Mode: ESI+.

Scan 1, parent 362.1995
67.055 / 27 [C5H7+]
69.070 / 10 [C5H9+]
71.049 / 38 [C4H7O+]
79.054 / 12 [C6H7+]
81.070 / 32 [C6H9+]
85.065 / 8 [C5H9O+]
88.039 / 43 [C3H6NO2+]
93.070 / 34 [C7H9+]
95.086 / 49 [C7H11+]
99.044 / 100 [C5H7O2+]
107.086 / 32 [C8H11+]
109.101 / 50 [C8H13+]
117.055 / 38 [C5H9O3+]
119.086 / 11 [C9H11+]
121.101 / 43 [C9H13+]
122.027 / 48 [C3H8NO2S+]
123.117 / 12 [C9H15+]
131.086 / 16 [C10H11+]
135.080 / 17 [C9H11O+]
137.096 / 16 [C9H13O+]
145.101 / 15 [C11H13+]
149.096 / 27 [C10H13O+]
153.091 / 10 [C9H13O2+]
155.107 / 7 [C9H15O2+]
161.133 / 9 [C12H17+]
163.112 / 8 [C11H15O+]
163.148 / 44 [C12H19+]
167.107 / 13 [C10H15O2+]
177.164 / 10 [C13H21+]
187.148 / 46 [C14H19+]
205.159 / 44 [C14H21O+]
223.169 / 87 [C14H23O2+]
255.141 / 7 [C14H23O2S+]
257.157 / 15 [C14H25O2S+]
344.189 / 28 [C17H30NO4S+ (loss of H2O)]
362.200 / 13 [C17H32NO5S+ (precursor)]
Result: Ion C17H32NO5S+, likely [M+H]+ of C17H31NO5S; structure open. Confidence 0.78. Eluted at 3.8 min.

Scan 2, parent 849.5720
55.055 / 9 [C4H7+]
67.055 / 14 [C5H7+]
79.054 / 31 [C6H7+]
81.034 / 52 [C5H5O+]
81.070 / 20 [C6H9+]
83.049 / 27 [C5H7O+]
87.044 / 30 [C4H7O2+]
89.060 / 100
91.054 / 20 [C7H7+]
93.070 / 21 [C7H9+]
95.049 / 28 [C6H7O+]
95.086 / 15 [C7H11+]
97.065 / 12 [C6H9O+]
99.044 / 9 [C5H7O2+]
105.070 / 18 [C8H9+]
107.049 / 13 [C7H7O+]
107.086 / 11 [C8H11+]
109.065 / 9 [C7H9O+]
117.070 / 10 [C9H9+]
119.085 / 9 [C9H11+]
121.065 / 9 [C8H9O+]
123.081 / 10 [C8H11O+]
125.060 / 10 [C7H9O2+]
129.070 / 8 [C10H9+]
131.086 / 20 [C10H11+]
133.086 / 45
133.101 / 10
145.101 / 11 [C11H13+]
149.096 / 8 [C10H13O+]
157.101 / 16 [C12H13+]
159.117 / 9 [C12H15+]
335.237 / 14 [C24H31O+]
353.248 / 73 [C24H33O2+]
354.252 / 8
371.259 / 63 [C24H35O3+]
389.269 / 17 [C24H37O4+]
Result: Tentative composition C48H81O12+. Confidence 0.78. Eluted at 4.0 min.

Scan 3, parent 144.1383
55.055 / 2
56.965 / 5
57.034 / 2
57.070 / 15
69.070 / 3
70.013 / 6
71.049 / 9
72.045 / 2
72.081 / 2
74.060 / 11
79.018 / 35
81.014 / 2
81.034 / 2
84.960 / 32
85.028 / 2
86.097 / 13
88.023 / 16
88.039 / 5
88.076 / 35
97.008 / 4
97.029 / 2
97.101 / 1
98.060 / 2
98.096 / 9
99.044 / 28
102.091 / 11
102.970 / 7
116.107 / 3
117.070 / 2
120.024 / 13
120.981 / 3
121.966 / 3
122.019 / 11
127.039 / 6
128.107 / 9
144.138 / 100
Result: Ion C8H18NO+, likely [M+H]+ of C8H17NO; structure open. Eluted at 4.0 min.

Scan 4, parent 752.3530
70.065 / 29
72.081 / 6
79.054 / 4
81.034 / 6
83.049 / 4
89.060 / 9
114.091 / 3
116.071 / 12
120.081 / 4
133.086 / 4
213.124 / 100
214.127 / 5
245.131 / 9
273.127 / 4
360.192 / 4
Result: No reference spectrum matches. Formula: undetermined. Small ions: 116.071 C5H10NO2+, 89.060 C4H9O2+, 81.034 C5H5O+, 72.081 C4H10N+, 70.065 C4H8N+. Eluted at 4.0 min.

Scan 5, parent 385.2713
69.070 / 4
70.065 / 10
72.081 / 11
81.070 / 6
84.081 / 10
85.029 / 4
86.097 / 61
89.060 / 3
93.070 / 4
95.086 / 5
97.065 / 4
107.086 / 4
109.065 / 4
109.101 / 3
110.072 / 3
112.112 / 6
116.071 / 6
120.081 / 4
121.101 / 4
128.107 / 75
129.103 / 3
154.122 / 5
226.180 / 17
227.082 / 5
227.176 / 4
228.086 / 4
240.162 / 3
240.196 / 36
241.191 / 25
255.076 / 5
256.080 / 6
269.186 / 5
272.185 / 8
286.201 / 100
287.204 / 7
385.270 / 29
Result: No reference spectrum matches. Formula: undetermined. Small ions: 128.107 C7H14NO+, 116.071 C5H10NO2+, 112.112 C7H14N+, 95.086 C7H11+, 86.097 C5H12N+, 84.081 C5H10N+, 81.070 C6H9+, 72.081 C4H10N+, 70.065 C4H8N+. Eluted at 4.1 min.

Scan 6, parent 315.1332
69.070 / 2 [C5H9+]
70.065 / 4 [C4H8N+]
72.081 / 4 [C4H10N+]
81.070 / 5 [C6H9+]
84.081 / 4 [C5H10N+]
85.065 / 4 [C5H9O+]
86.097 / 20 [C5H12N+]
88.039 / 3 [C3H6NO2+]
93.070 / 4 [C7H9+]
95.086 / 3 [C7H11+]
120.081 / 2 [C8H10N+]
127.021 / 2
132.102 / 5
135.117 / 3 [C10H15+]
136.076 / 3 [C8H10NO+]
148.076 / 3 [C9H10NO+]
149.060 / 7 [C9H9O2+]
150.092 / 3 [C9H12NO+]
160.076 / 2 [C10H10NO+]
161.071 / 4 [C9H9N2O+]
169.142 / 3
174.091 / 3 [C11H12NO+]
186.091 / 4 [C12H12NO+]
190.087 / 3 [C11H12NO2+]
191.081 / 4 [C10H11N2O2+]
215.118 / 3 [C13H15N2O+]
227.118 / 5 [C14H15N2O+ (loss of C3H4O3)]
240.089 / 3 [C14H12N2O2+•]
241.134 / 2 [C15H17N2O+ (loss of C2H2O3)]
243.113 / 19 [C14H15N2O2+ (loss of C3H4O2)]
255.113 / 13 [C15H15N2O2+ (loss of C2H4O2)]
269.128 / 9 [C16H17N2O2+ (loss of CH2O2)]
287.138 / 11 [C16H19N2O3+ (loss of CO)]
297.123 / 9 [C17H17N2O3+ (loss of H2O)]
300.111 / 2 [C16H16N2O4+•]
315.133 / 100 [C17H19N2O4+ (precursor)]
Result: Ion C17H19N2O4+, likely [M+H]+ of C17H18N2O4; structure open. This scan alone may not settle the call. Confidence 0.71. Eluted at 4.1 min.

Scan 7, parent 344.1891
67.055 / 38 [C5H7+]
70.065 / 18 [C4H8N+]
71.049 / 27 [C4H7O+]
72.081 / 12 [C4H10N+]
79.054 / 15 [C6H7+]
81.070 / 42 [C6H9+]
84.081 / 17 [C5H10N+]
86.097 / 34 [C5H12N+]
89.060 / 53
93.070 / 35 [C7H9+]
95.086 / 54 [C7H11+]
99.044 / 24 [C5H7O2+]
105.070 / 10 [C8H9+]
107.086 / 41 [C8H11+]
109.101 / 53 [C8H13+]
119.085 / 10 [C9H11+]
120.081 / 10 [C8H10N+]
121.101 / 61 [C9H13+]
122.027 / 66 [C3H8NO2S+]
123.117 / 20 [C9H15+]
131.086 / 22 [C10H11+]
133.086 / 35
135.081 / 17 [C9H11O+]
145.101 / 20 [C11H13+]
149.096 / 32 [C10H13O+]
153.091 / 13 [C9H13O2+]
163.112 / 12 [C11H15O+]
163.148 / 50 [C12H19+]
166.159 / 10 [C11H20N+]
167.107 / 21 [C10H15O2+]
177.164 / 12 [C13H21+]
187.148 / 49 [C14H19+]
205.159 / 56 [C14H21O+]
223.170 / 100 [C14H23O2+]
327.202 / 15
344.188 / 39 [C17H30NO4S+ (precursor)]
Result: Ion C17H30NO4S+, likely [M+H]+ of C17H29NO4S; structure open. Class: Carboxylic acids and derivatives. Confidence 0.84. Eluted at 4.1 min.

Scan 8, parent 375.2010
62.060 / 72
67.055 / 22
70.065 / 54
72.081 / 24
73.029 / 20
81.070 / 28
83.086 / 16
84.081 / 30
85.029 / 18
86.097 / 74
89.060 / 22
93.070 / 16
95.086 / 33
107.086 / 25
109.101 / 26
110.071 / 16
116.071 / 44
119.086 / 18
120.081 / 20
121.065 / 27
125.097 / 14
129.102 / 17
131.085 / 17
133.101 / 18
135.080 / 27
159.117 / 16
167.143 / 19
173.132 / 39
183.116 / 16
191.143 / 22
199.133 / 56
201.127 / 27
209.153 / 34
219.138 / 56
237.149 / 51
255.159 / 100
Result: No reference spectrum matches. Formula: undetermined. Small ions: 173.132 C13H17+, 167.143 C11H19O+, 159.117 C12H15+, 135.080 C9H11O+, 131.085 C10H11+, 129.102 C6H13N2O+, 125.097 C8H13O+, 121.065 C8H9O+, 120.081 C8H10N+, 119.086 C9H11+, 116.071 C5H10NO2+, 109.101 C8H13+, 107.086 C8H11+, 95.086 C7H11+, 93.070 C7H9+, 89.060 C4H9O2+, 86.097 C5H12N+, 85.029 C4H5O2+, 84.081 C5H10N+, 83.086 C6H11+, 81.070 C6H9+, 73.029 C3H5O2+, 72.081 C4H10N+, 70.065 C4H8N+, 67.055 C5H7+, 62.060 C2H8NO+. Eluted at 4.1 min.

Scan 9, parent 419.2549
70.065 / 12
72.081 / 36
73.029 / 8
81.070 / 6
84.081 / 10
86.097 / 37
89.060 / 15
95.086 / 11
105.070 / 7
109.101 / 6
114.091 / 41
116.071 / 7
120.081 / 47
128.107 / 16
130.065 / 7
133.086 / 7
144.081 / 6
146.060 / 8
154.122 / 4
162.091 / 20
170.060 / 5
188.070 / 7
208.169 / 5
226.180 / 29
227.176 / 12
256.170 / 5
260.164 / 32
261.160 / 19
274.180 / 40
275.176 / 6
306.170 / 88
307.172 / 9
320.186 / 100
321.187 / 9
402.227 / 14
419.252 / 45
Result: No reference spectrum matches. Ranked ion formulas (unconfirmed): C23H35N2O5+, score 0.65. The first would be C23H34N2O5 as [M+H]+. Assuming C23H35N2O5+: fragments: 402.227 C23H32NO5+, 320.186 C18H26NO4+, 306.170 C17H24NO4+, 275.176 C16H23N2O2+, 274.180 C17H24NO2+, 261.160 C15H21N2O2+, 260.164 C16H22NO2+, 256.170 C17H22NO+, 227.176 C12H23N2O2+, 226.180 C13H24NO2+, 208.169 C13H22NO+, 188.070 C11H10NO2+, 170.060 C11H8NO+, 162.091 C10H12NO+, 154.122 C9H16NO+, 146.060 C9H8NO+, 144.081 C10H10N+, 130.065 C9H8N+, 128.107 C7H14NO+, 120.081 C8H10N+, 116.071 C5H10NO2+, 114.091 C6H12NO+, 109.101 C8H13+, 105.070 C8H9+, 95.086 C7H11+, 86.097 C5H12N+, 84.081 C5H10N+, 81.070 C6H9+, 73.029 C3H5O2+, 72.081 C4H10N+, 70.065 C4H8N+. Eluted at 4.1 min.

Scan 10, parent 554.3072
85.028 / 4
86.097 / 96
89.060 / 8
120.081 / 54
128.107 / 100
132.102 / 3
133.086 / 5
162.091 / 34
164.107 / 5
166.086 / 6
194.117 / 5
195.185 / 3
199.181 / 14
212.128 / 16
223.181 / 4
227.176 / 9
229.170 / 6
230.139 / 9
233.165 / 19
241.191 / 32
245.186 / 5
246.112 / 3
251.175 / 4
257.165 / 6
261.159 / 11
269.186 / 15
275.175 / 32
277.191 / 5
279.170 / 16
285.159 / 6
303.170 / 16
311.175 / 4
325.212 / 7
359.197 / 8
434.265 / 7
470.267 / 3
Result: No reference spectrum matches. Ranked ion formulas (unconfirmed): C27H44N3O9+, score 0.09. Small ions: 128.107 C7H14NO+, 120.081 C8H10N+, 89.060 C4H9O2+, 86.097 C5H12N+. Eluted at 4.1 min.

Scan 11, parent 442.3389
57.034 / 7 [C3H5O+]
59.050 / 100 [C3H7O+]
117.091 / 42 [C6H13O2+]
157.101 / 3
159.117 / 4 [C12H15+]
175.133 / 13 [C9H19O3+]
211.148 / 4
233.174 / 4
317.226 / 3
335.237 / 11
353.248 / 43
354.251 / 5
371.258 / 33
372.262 / 4
389.269 / 4
Result: Tentative composition C21H48NO8+. This ion alone may not settle the call. Confidence 0.76. Eluted at 4.2 min.

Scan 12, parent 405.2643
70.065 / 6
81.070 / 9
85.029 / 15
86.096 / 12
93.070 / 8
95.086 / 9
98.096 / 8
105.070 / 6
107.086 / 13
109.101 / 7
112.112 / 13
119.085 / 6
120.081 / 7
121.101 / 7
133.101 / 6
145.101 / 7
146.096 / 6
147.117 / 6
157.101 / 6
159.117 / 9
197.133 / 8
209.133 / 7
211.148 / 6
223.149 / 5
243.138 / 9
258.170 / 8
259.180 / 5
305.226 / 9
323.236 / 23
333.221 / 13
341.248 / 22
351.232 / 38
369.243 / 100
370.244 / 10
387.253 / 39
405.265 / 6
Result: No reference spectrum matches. Formula: undetermined. Precursor loses H2O to 387.253, 2 H2O to 369.243, 3 H2O to 351.232, CH2O2 + H2O to 341.248. Small ions: 159.117 C12H15+, 157.101 C12H13+, 147.117 C11H15+, 146.096 C10H12N+, 145.101 C11H13+, 121.101 C9H13+, 120.081 C8H10N+, 119.085 C9H11+, 112.112 C7H14N+, 109.101 C8H13+, 107.086 C8H11+, 105.070 C8H9+, 98.096 C6H12N+, 95.086 C7H11+, 93.070 C7H9+, 86.096 C5H12N+, 85.029 C4H5O2+, 81.070 C6H9+, 70.065 C4H8N+. Eluted at 4.3 min.

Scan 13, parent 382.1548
182.050 / 64 [C6H8N5S+]
194.050 / 29 [C7H8N5S+]
250.112 / 100 [C11H16N5S+ (*n1cnc2c(NCC=C(C)C)nc(SC)nc21)]
251.115 / 5
382.155 / 36 [C16H24N5O4S+ (precursor)]
Result: Likely CSc1nc(NCC=C(C)C)c2ncn(C3OC(CO)C(O)C3O)c2n1 (C16H23N5O4S, [M+H]+). Confidence 0.78. Eluted at 4.3 min.
Possible structures for C16H23N5O4S [M+H]+ (probability): CSc1nc(NCC=C(C)C)c2ncn(C3OC(CO)C(O)C3O)c2n1 0.78; not listed 0.22

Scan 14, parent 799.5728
55.055 / 4
67.055 / 4
79.054 / 10 [C6H7+]
81.034 / 16 [C5H5O+]
81.070 / 7 [C6H9+]
83.049 / 8 [C5H7O+]
89.060 / 8
91.054 / 7 [C7H7+]
93.070 / 6 [C7H9+]
95.049 / 7 [C6H7O+]
95.086 / 7 [C7H11+]
97.065 / 4
101.060 / 3
105.070 / 8 [C8H9+]
107.086 / 6 [C8H11+]
117.070 / 4
119.086 / 6 [C9H11+]
121.101 / 3
123.080 / 4
131.086 / 8 [C10H11+]
133.086 / 4
133.101 / 5
145.101 / 5 [C11H13+]
147.117 / 4
157.101 / 3
159.117 / 4 [C12H15+]
173.133 / 4
199.148 / 6 [C15H19+]
213.164 / 6 [C16H21+]
227.180 / 3
261.185 / 4
337.252 / 5 [C24H33O+]
355.264 / 100 [C24H35O2+]
356.267 / 11
373.274 / 55 [C24H37O3+]
374.278 / 6
Result: Tentative composition C48H79O9+. This ion alone may not settle the call. Confidence 0.70. Eluted at 4.3 min.

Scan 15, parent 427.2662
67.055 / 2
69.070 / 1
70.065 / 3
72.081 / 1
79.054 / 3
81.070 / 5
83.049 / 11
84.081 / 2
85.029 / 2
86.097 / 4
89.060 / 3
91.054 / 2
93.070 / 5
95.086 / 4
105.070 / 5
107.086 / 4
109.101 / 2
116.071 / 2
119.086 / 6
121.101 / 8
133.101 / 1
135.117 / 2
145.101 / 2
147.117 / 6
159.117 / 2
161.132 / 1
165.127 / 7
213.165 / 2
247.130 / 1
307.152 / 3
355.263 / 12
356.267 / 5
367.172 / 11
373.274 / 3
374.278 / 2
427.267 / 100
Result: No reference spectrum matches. Formula: undetermined. Small ions: 165.127 C11H17O+, 161.132 C12H17+, 159.117 C12H15+, 147.117 C11H15+, 145.101 C11H13+, 135.117 C10H15+, 121.101 C9H13+, 119.086 C9H11+, 116.071 C5H10NO2+, 109.101 C8H13+, 107.086 C8H11+, 105.070 C8H9+, 95.086 C7H11+, 93.070 C7H9+, 91.054 C7H7+, 89.060 C4H9O2+, 86.097 C5H12N+, 85.029 C4H5O2+, 84.081 C5H10N+, 83.049 C5H7O+, 81.070 C6H9+, 79.054 C6H7+, 72.081 C4H10N+, 70.065 C4H8N+, 69.070 C5H9+, 67.055 C5H7+. Eluted at 4.3 min.

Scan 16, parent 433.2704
86.097 / 9 [C5H12N+]
89.060 / 4
109.101 / 4
120.081 / 11 [C8H10N+]
154.123 / 6 [C9H16NO+]
222.185 / 3
240.196 / 23 [C14H26NO2+]
256.170 / 5 [C17H22NO+]
274.180 / 46 [C17H24NO2+]
275.182 / 3
320.186 / 100 [C18H26NO4+]
321.189 / 8
433.270 / 26 [C24H37N2O5+ (precursor)]
Result: Ion C24H37N2O5+, likely [M+H]+ of C24H36N2O5; structure open. Confidence 0.83. Eluted at 4.3 min.

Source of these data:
Organism or sample type: Homo sapiens
MS platform: Q Exactive
Study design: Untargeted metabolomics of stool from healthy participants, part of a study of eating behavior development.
Clinical group: healthy
Material: stool
Extract: ethanol-water (9:1)
Method: C18 RP-UHPLC, Q Exactive, positive mode
Title: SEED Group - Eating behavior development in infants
